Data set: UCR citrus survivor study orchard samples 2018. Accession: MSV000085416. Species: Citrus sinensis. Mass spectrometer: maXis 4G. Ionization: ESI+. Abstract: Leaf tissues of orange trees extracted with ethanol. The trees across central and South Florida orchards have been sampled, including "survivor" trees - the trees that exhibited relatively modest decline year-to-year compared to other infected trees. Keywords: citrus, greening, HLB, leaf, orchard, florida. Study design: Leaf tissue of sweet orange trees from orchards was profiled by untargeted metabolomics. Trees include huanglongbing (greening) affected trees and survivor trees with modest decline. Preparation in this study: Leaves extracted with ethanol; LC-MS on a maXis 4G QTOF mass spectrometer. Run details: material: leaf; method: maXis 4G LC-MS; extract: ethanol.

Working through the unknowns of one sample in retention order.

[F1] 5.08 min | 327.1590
155.084 = 2 | 213.054 = 6 C13H9O3+ loss of C7H14O | 217.044 = 3 | 227.070 = 4 C14H11O3+ loss of C6H12O | 229.088 = 2 | 239.071 = 14 C15H11O3+ loss of C5H12O | 240.074 = 3 | 241.051 = 5 | 253.087 = 4 | 255.067 = 4 |
259.103 = 3 | 260.105 = 2 C15H16O4+• | 271.096 = 20 C16H15O4+ loss of C4H8 | 285.112 = 14 C17H17O4+ loss of C3H6 | 297.115 = 7 | 298.117 = 3 | 325.127 = 3 | 327.160 = 100 C20H23O4+ (precursor)
Best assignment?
C20H23O4+; most likely C20H22O4 as [M+H]+. No structure assigned. This scan alone may not settle the call.
Structure candidates for C20H22O4 [M+H]+, most likely first: 26% Dentatin, C=CC(C)(C)c1c2c(c(OC)c3ccc(=O)oc13)C=CC(C)(C)O2; 6% C=CCc1cc(O)c(O)c(-c2cc(CC=C)cc(OC)c2OC)c1; 5% CC=CCc1c(C=Cc2ccc(O)c(OC)c2)cc(O)cc1OC; 63% none of these

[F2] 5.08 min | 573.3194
81.031 = 26 C3H6NaO+ | 125.058 = 28 C5H10NaO2+ | 125.091 = 4 | 183.100 = 6 | 188.058 = 4 | 203.178 = 8 | 243.172 = 33 C15H24NaO+ | 244.178 = 5 | 249.078 = 4 | 251.068 = 7 C14H12NaO3+ |
254.145 = 4 | 318.080 = 4 | 329.073 = 4 | 343.231 = 5 | 345.240 = 100 C20H34NaO3+ | 346.243 = 26 | 349.141 = 38 C20H22NaO4+ | 416.148 = 3
Annotation?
Best ion formula, uncertain: C34H46NaO6+.

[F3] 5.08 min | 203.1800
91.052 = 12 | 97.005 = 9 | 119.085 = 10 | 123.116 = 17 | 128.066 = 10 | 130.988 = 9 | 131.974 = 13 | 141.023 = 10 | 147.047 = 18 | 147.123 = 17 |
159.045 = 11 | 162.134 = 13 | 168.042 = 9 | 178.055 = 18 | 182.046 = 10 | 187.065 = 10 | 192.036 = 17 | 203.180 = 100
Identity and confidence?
Best ion formula, uncertain: C15H23+. This scan alone may not settle the call. Much of the strong signal is not assigned to this ion.

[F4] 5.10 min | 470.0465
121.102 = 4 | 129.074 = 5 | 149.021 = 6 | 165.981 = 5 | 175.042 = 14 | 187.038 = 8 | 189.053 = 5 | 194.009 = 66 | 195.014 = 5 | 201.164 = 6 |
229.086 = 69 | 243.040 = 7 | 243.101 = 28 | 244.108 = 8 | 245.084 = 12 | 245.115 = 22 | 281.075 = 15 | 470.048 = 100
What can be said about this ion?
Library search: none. No formula scored well. Low-mass fragments fit 121.102 C9H13+.

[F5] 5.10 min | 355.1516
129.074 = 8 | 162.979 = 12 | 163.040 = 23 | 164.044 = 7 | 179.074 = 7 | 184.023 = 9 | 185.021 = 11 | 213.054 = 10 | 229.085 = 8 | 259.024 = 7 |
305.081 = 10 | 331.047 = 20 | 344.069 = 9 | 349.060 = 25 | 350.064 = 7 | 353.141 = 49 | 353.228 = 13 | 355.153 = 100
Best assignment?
Best ion formula, uncertain: C19H24NaO5+.

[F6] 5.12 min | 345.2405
81.032 = 68 C3H6NaO+ | 93.070 = 11 C7H9+ | 105.071 = 8 | 121.105 = 12 | 125.056 = 42 C5H10NaO2+ | 137.057 = 8 C6H10NaO2+ | 147.117 = 9 C11H15+ loss of C9H19NaO3 | 160.127 = 9 | 163.036 = 11 C7H8NaO3+ loss of C13H26 | 163.150 = 13 |
175.039 = 9 | 183.094 = 10 | 194.910 = 9 | 243.172 = 100 C15H24NaO+ loss of C5H10O2 | 261.187 = 11 | 313.139 = 13 | 315.947 = 8 | 345.239 = 37 C20H34NaO3+ (precursor)
Best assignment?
Best ion formula, uncertain: C20H34NaO3+.

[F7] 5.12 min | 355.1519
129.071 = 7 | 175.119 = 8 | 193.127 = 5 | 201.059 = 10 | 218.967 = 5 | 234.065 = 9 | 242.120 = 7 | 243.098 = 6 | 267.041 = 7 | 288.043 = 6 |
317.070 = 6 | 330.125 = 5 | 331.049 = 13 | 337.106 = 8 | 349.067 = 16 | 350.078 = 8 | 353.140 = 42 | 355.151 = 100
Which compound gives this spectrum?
Best ion formula, uncertain: C19H24NaO5+. This scan alone may not settle the call.

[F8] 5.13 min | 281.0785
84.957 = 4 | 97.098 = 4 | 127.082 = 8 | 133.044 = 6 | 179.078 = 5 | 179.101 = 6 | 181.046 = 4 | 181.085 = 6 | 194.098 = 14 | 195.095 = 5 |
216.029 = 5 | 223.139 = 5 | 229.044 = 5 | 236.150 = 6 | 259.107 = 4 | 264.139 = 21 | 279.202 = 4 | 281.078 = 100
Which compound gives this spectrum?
Best ion formula, uncertain: C15H14NaO4+. This scan alone may not settle the call.

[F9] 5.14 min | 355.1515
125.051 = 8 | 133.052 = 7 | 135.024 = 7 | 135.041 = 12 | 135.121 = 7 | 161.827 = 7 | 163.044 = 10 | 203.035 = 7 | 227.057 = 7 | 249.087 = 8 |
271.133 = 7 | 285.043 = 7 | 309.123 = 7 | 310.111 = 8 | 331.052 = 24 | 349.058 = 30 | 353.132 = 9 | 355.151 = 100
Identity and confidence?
Best ion formula, uncertain: C19H24NaO5+. This scan alone may not settle the call.

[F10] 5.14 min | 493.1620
187.043 = 3 | 204.180 = 4 | 242.079 = 4 | 251.069 = 29 | 259.100 = 4 | 265.084 = 100 C15H14NaO3+ | 266.086 = 23 | 267.099 = 30 C15H16NaO3+ | 269.080 = 6 C16H13O4+ | 272.070 = 4 |
281.080 = 5 C17H13O4+ | 283.092 = 4 | 285.108 = 10 | 365.122 = 4 | 369.100 = 5 | 380.105 = 4 | 386.103 = 9 | 395.115 = 6
Annotation?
C29H26NaO6+; most likely C29H26O6 as [M+Na]+. No structure assigned.

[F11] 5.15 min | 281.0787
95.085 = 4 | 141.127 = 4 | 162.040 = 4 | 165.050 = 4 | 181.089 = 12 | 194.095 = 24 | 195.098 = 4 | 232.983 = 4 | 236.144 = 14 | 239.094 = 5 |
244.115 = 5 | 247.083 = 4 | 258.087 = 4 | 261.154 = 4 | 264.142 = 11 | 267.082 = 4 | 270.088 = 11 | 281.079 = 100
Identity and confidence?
Best ion formula, uncertain: C15H14NaO4+.

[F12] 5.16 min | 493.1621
193.064 = 3 | 211.080 = 5 | 229.086 = 5 C14H13O3+ | 251.068 = 19 C14H12NaO3+ | 252.072 = 3 | 264.170 = 3 | 265.017 = 3 | 265.085 = 100 C17H13O3+ | 266.090 = 20 | 267.100 = 21 C17H15O3+ |
269.080 = 4 | 273.081 = 4 | 275.077 = 6 | 281.078 = 10 C15H14NaO4+ | 285.118 = 4 | 378.119 = 3 | 380.105 = 4 | 386.109 = 15
What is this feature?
C29H26NaO6+; most likely C29H26O6 as [M+Na]+. No structure assigned. This scan alone may not settle the call.

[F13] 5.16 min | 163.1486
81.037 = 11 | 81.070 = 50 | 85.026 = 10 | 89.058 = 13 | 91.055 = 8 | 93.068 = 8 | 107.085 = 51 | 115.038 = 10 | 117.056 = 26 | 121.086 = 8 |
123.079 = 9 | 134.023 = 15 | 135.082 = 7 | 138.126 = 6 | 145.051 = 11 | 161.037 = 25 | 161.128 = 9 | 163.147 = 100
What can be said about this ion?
Composition C12H19+; not identified further. This scan alone may not settle the call.

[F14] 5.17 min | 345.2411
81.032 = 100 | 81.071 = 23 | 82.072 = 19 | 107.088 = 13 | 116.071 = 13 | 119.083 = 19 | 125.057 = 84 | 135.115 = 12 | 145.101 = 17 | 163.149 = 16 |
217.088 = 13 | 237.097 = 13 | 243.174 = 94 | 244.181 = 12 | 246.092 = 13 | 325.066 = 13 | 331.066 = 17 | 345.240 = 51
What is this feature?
Best ion formula, uncertain: C20H34NaO3+. This scan alone may not settle the call.

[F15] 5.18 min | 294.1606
91.054 = 3 | 116.052 = 4 | 131.005 = 2 | 134.061 = 100 C8H8NO+ loss of C10H12N2 | 135.062 = 16 | 144.080 = 6 C10H10N+ loss of C8H10N2O | 229.087 = 3 | 241.082 = 3 | 251.069 = 12 | 252.072 = 8 |
261.104 = 3 | 269.079 = 3 | 273.073 = 3 | 274.055 = 5 | 276.158 = 3 | 281.078 = 2 | 283.089 = 3 | 294.161 = 38 C18H20N3O+ (precursor)
What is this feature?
C18H20N3O+; most likely C18H19N3O as [M+H]+. No structure assigned. This scan alone may not settle the call.
Structure candidates for C18H19N3O [M+H]+, most likely first: 25% N-[2-(1H-indol-3-yl)ethyl]-2-(methylamino)benzamide, CNc1ccccc1C(=O)NCCc1c[nH]c2ccccc12; 3% 2-(2-aminophenyl)-N-[2-(1H-indol-3-yl)ethyl]acetamide, Nc1ccccc1CC(=O)NCCc1c[nH]c2ccccc12 (in silico); 72% none of these

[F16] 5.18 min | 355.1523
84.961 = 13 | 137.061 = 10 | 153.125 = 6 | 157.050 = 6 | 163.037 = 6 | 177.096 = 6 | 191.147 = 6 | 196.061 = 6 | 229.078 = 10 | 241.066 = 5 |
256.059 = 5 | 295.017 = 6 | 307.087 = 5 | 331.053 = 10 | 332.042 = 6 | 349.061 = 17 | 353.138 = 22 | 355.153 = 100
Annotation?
Best ion formula, uncertain: C19H24NaO5+. This scan alone may not settle the call.

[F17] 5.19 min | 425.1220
84.959 = 2 | 123.043 = 2 | 177.064 = 2 | 179.093 = 2 | 193.081 = 2 | 229.010 = 2 C10H6NaO5+ loss of C11H16O3 | 229.085 = 2 C14H13O3+ loss of C7H9NaO5 | 233.009 = 2 | 275.200 = 2 | 293.134 = 2 |
318.090 = 2 | 373.165 = 2 | 380.039 = 3 | 395.072 = 30 C19H16NaO8+ loss of C2H6 | 396.076 = 9 | 410.101 = 10 | 411.097 = 2 | 425.122 = 100 C21H22NaO8+ (precursor)
Annotation?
C21H22NaO8+; most likely C21H22O8 as [M+Na]+. No structure assigned. Likely class: Flavonoids.

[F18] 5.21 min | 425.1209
259.092 = 1 | 323.054 = 1 | 380.052 = 1 | 385.077 = 1 | 395.073 = 29 C19H16NaO8+ loss of C2H6 | 396.076 = 8 | 397.076 = 1 | 398.099 = 1 | 410.098 = 8 C20H19NaO8+• | 411.097 = 1 |
423.236 = 1 | 425.122 = 100 C21H22NaO8+ (precursor)
What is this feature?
C21H22NaO8+; most likely C21H22O8 as [M+Na]+. No structure assigned. This scan alone may not settle the call.

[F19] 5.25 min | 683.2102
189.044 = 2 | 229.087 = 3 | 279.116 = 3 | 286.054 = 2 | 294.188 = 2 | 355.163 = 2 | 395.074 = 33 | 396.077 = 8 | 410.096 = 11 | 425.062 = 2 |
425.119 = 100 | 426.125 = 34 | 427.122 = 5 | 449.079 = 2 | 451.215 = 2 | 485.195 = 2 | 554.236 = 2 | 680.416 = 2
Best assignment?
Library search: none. Ranked ion formulas (unconfirmed): C34H39N2O9S2+ 0.11.

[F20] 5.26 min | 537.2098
145.059 = 3 | 162.062 = 4 | 189.046 = 3 | 229.083 = 5 C12H14NaO3+ | 259.104 = 6 | 260.096 = 4 | 281.079 = 41 C15H14NaO4+ | 282.085 = 6 | 283.151 = 3 C13H24NaO5+ | 285.838 = 3 |
299.088 = 8 C15H16NaO5+ | 309.202 = 3 | 373.142 = 3 C22H22NaO4+ loss of C6H12O5 | 395.479 = 3 | 437.155 = 3 C23H26NaO7+ loss of C5H8O2 | 494.212 = 5 | 535.138 = 4 | 537.210 = 100 C28H34NaO9+ (precursor)
What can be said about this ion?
Best ion formula, uncertain: C28H34NaO9+. This scan alone may not settle the call.

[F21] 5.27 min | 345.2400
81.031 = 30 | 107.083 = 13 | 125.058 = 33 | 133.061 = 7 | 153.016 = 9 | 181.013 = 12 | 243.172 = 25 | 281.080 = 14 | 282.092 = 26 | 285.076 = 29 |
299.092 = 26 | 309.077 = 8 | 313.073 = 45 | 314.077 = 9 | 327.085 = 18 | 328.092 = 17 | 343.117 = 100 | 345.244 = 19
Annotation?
Composition C20H34NaO3+; not identified further. This scan alone may not settle the call. Much of the strong signal is not assigned to this ion.

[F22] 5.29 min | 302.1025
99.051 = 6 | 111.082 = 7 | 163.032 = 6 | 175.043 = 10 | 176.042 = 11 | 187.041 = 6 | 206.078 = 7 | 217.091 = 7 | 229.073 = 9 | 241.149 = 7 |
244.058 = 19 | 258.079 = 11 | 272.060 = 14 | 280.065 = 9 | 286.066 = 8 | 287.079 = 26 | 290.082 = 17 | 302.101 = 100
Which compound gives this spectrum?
Best ion formula, uncertain: C16H16NO5+.

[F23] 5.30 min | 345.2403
81.031 = 38 C3H6NaO+ | 107.086 = 16 C8H11+ | 121.106 = 6 | 125.058 = 47 C5H10NaO2+ | 135.116 = 7 C10H15+ | 183.097 = 7 | 193.053 = 16 | 243.172 = 67 C15H24NaO+ loss of C5H10O2 | 244.181 = 13 C17H24O+• | 261.186 = 8 C17H25O2+ loss of C3H9NaO |
282.090 = 7 | 283.065 = 7 | 285.079 = 16 | 310.082 = 10 | 313.072 = 21 | 314.072 = 7 | 329.100 = 6 | 343.117 = 100
What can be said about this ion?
Best ion formula, uncertain: C20H34NaO3+.

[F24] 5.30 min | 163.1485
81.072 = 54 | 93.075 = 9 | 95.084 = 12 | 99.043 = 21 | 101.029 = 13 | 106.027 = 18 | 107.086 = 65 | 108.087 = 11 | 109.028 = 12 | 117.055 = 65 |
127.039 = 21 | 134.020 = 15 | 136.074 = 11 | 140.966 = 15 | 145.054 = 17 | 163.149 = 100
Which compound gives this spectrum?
Best ion formula, uncertain: C12H19+. This scan alone may not settle the call. Much of the strong signal is not assigned to this ion.

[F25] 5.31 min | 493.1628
145.067 = 5 | 251.068 = 32 C14H12NaO3+ | 252.074 = 5 | 257.065 = 5 | 263.048 = 5 | 265.083 = 100 C15H14NaO3+ | 266.087 = 15 | 267.098 = 61 C15H16NaO3+ | 269.083 = 12 | 270.088 = 5 |
272.073 = 12 | 273.072 = 6 | 281.076 = 9 | 339.033 = 5 | 357.069 = 5 | 379.111 = 4 | 386.112 = 18 C22H19NaO5+• | 473.176 = 5
Annotation?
C29H26NaO6+; most likely C29H26O6 as [M+Na]+. No structure assigned. This scan alone may not settle the call.
